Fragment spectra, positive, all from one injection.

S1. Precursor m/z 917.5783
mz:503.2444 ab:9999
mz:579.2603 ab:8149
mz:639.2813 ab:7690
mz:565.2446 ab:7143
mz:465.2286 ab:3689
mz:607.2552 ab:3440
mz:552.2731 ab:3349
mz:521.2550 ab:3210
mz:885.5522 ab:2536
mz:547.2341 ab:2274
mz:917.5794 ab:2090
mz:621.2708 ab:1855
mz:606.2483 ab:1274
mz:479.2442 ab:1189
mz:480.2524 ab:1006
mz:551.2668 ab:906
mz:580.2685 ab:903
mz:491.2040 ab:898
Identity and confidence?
Main product ions: 639.2813 C36H39N4O7+, 579.2603 C34H35N4O5+, 565.2446 C33H33N4O5+. Ion formula probably C56H77N4O7+. RT = 763 s.
Candidates for C56H76N4O7 [M+H]+, with the chance of each: C=Cc1c(C)c2cc3nc(c4c5nc(cc6[nH]c(cc1[nH]2)c(C)c6CC)C(C)=C5C(=O)OC4(OC)C(=O)OC)C(CCC(=O)OCC=C(C)CCCC(C)CCCC(C)CCCC(C)C)C3C, p=0.27 | C=Cc1c2[nH]c(c1C)C=C1N=C(C(=C(O)C(=O)OC)C3=NC(=CC4=NC(=C2)C(C)=C4CC)C(C)=C3C(=O)OC)C(CCC(=O)OCC=C(C)CCCC(C)CCCC(C)CCCC(C)C)C1C, p=0.04 | other, p=0.69

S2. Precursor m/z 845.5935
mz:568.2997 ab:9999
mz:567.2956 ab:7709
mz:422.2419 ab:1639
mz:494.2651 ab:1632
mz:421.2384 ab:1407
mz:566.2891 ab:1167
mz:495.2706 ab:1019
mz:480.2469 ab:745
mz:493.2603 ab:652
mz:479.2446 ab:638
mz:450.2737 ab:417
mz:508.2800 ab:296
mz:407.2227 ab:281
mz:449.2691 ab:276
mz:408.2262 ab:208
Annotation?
Fragment formulas: 493.2603 C31H33N4O2+, 479.2446 C30H31N4O2+. Ion formula probably C54H77N4O4+. RT = 764 s

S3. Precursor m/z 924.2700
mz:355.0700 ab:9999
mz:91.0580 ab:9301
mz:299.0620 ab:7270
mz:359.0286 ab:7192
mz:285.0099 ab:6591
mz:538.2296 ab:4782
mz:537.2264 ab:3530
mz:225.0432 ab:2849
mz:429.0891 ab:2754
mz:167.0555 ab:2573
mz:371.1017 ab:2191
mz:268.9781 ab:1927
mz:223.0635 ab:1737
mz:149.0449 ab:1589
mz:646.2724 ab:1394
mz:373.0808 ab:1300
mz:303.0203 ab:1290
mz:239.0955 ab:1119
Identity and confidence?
Reads as siloxane background ion. RT = 766 s

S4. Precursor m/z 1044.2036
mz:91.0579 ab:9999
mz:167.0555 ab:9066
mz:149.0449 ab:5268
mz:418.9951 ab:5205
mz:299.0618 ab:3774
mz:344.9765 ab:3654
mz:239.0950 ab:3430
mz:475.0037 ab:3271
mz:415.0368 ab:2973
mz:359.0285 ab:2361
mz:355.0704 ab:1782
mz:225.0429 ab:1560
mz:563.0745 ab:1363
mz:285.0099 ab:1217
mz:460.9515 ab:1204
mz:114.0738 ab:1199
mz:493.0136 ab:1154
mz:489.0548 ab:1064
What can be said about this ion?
Reads as siloxane background ion. RT = 767 s

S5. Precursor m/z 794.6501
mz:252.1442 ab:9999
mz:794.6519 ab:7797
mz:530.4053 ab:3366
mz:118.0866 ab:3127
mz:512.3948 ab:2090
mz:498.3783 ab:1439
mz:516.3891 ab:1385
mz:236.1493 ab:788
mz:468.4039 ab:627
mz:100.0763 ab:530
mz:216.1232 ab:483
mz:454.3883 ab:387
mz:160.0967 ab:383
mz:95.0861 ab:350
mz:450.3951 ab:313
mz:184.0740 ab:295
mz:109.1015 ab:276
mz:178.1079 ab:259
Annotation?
Fragment formulas: 530.4053 C29H56NO7+, 252.1442 C10H22NO6+, 118.0866 C5H12NO2+. Ion formula probably C47H88NO8+. RT = 767 s

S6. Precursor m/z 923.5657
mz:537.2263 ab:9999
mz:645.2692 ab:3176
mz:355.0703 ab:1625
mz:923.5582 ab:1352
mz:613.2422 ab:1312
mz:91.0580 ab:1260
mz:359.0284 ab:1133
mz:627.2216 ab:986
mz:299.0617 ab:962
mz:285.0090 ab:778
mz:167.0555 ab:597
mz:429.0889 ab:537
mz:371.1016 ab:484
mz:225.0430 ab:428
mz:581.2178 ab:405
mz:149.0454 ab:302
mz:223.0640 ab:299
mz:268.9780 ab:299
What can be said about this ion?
Likely formula C56H76N4O6 ([M+Na]+, ion C56H76N4NaO6+). Class: Tetrapyrroles and derivatives. This ion alone may not settle the call. RT = 768 s

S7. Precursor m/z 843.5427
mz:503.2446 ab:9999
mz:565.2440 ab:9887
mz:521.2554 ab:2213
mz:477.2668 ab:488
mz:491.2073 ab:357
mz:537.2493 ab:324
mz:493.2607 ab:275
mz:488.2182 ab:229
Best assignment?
Assigned ions: 565.2440 C33H33N4O5+, 503.2446 C32H31N4O2+. Likely formula C53H70N4O5 ([M+H]+, ion C53H71N4O5+). Class: Tetrapyrroles and derivatives. RT = 769 s.
Candidates for C53H70N4O5 [M+H]+, with the chance of each: Aristophyll-C, C=Cc1c(C)c2cc3nc(c4c5[nH]c(cc6nc(cc1[nH]2)C(C)=C6CC)c(C)c5C(=O)OC4=O)C(CCC(=O)OCC=C(C)CCCC(C)CCCC(C)CCCC(C)C)C3C, p=0.39 | C=CC1=C(C)c2cc3[nH]c(c4c5[nH]c(cc6nc(cc1n2)C(C)=C6CC)c(C)c5C(=O)OC4=O)C(CCC(=O)OCC(C)=CCCC(C)CCCC(C)CCCC(C)CC)C3C, p=0.05 | other, p=0.56

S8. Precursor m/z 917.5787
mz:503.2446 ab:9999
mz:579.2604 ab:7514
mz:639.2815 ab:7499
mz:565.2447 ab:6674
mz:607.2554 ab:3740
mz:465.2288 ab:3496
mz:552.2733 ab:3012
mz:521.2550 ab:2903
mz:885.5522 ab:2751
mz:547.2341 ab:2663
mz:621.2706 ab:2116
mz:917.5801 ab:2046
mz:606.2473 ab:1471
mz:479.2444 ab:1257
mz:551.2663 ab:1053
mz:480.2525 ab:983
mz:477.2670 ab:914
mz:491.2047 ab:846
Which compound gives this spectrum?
Ion formula probably C56H77N4O7+. RT = 769 s.
Candidates for C56H76N4O7 [M+H]+, with the chance of each: C=Cc1c(C)c2cc3nc(c4c5nc(cc6[nH]c(cc1[nH]2)c(C)c6CC)C(C)=C5C(=O)OC4(OC)C(=O)OC)C(CCC(=O)OCC=C(C)CCCC(C)CCCC(C)CCCC(C)C)C3C, p=0.27 | C=Cc1c2[nH]c(c1C)C=C1N=C(C(=C(O)C(=O)OC)C3=NC(=CC4=NC(=C2)C(C)=C4CC)C(C)=C3C(=O)OC)C(CCC(=O)OCC=C(C)CCCC(C)CCCC(C)CCCC(C)C)C1C, p=0.04 | other, p=0.69

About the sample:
Source given for the study: environmental samples
Acquired on: Q Exactive
Preparation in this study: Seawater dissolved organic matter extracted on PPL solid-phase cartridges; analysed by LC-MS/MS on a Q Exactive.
Setting: coastal survey (SMART)
Material: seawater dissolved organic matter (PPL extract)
Extract: PPL solid phase extraction
Data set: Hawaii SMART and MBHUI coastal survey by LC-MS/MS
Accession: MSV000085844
